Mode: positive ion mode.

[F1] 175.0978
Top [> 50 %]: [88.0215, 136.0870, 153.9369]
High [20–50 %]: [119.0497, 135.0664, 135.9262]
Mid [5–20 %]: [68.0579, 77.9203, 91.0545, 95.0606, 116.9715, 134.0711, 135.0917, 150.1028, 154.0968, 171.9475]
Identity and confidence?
Tentative composition C9H11N4+. A better scan would help confirm this. Some main peaks are unassigned, so the spectrum may be mixed. tR 9.1 min.

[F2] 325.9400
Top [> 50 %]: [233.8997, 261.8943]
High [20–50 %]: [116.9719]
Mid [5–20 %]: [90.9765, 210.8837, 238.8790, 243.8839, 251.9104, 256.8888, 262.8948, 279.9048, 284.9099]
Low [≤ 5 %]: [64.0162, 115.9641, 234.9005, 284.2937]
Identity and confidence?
Likely inorganic or metal-containing ion. tR 9.0 min.

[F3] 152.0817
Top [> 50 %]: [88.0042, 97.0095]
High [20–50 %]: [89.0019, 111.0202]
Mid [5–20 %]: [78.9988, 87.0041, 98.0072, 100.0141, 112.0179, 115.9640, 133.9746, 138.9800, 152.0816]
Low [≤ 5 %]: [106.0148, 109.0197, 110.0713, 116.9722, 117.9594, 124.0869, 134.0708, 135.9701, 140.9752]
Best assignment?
Ion formula C7H10N3O+; adduct and structure open. A better scan would help confirm this. Some main peaks are unassigned, so the spectrum may be mixed. tR 8.9 min.

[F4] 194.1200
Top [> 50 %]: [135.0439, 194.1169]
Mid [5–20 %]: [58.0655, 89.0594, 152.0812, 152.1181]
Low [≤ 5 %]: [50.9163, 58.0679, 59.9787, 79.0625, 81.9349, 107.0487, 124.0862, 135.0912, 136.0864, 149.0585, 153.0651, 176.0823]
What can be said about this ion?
C11H16NO2+; most likely C11H15NO2 as [M+H]+. No structure assigned. tR 9.0 min.
Assigned peaks: 58.0655 C3H8N+; 135.0439 C8H7O2+ loss of C3H9N; 194.1169 C11H16NO2+ (precursor)

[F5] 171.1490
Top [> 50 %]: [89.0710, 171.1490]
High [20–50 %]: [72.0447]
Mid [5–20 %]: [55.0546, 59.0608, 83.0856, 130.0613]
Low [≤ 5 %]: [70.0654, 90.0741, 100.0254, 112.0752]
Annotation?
C9H19N2O+; most likely C9H18N2O as [M+H]+. No structure assigned. tR 9.0 min.
Possible structures for C9H18N2O [M+H]+ (probability): 3-Cyclohexyl-1,1-dimethylurea, CN(C)C(=O)NC1CCCCC1 (22%); something else (78%)
Assigned peaks: 55.0546 C4H7+; 59.0608 C2H7N2+; 70.0654 C4H8N+; 72.0447 C3H6NO+ loss of C6H13N; 83.0856 C6H11+ loss of C3H8N2O; 89.0710 C3H9N2O+ loss of C6H10; 112.0752 C6H10NO+ loss of C3H9N; 171.1490 C9H19N2O+ (precursor)

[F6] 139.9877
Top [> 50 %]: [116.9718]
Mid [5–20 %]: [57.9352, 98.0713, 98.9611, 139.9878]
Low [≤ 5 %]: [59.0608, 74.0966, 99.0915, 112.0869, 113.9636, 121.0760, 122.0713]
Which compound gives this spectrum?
Likely nickel adduct ion: NiC4H6N2+. tR 8.9 min.

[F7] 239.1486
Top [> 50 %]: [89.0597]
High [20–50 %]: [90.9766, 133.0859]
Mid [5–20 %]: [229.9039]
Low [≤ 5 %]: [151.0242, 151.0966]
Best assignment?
[M+H]+ of C10H22O6, probably pentaethylene glycol, OCCOCCOCCOCCOCCO. Class: Organooxygen compounds. tR 9.0 min.
Possible structures for C10H22O6 [M+H]+ (probability): pentaethylene glycol, OCCOCCOCCOCCOCCO (88%); something else (12%)
Assigned peaks: 89.0597 C4H9O2+; 133.0859 C6H13O3+; 151.0966 C6H15O4+ loss of C4H8O2

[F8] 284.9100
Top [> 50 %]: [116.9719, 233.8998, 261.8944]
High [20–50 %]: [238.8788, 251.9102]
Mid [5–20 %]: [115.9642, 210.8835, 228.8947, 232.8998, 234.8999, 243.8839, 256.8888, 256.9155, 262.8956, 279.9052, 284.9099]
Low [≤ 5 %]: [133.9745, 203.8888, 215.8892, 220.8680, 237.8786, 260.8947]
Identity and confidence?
Likely inorganic or metal-containing ion. tR 9.0 min.

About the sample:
Species: Homo sapiens
Acquired on: Q Exactive
Study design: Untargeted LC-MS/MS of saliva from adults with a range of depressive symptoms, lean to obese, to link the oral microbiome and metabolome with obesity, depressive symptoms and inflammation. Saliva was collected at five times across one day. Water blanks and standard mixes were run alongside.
Run details: time: 16:00 h; material: saliva; extract: 80% methanol
Data set: SEED - Saliva Dataset
Repository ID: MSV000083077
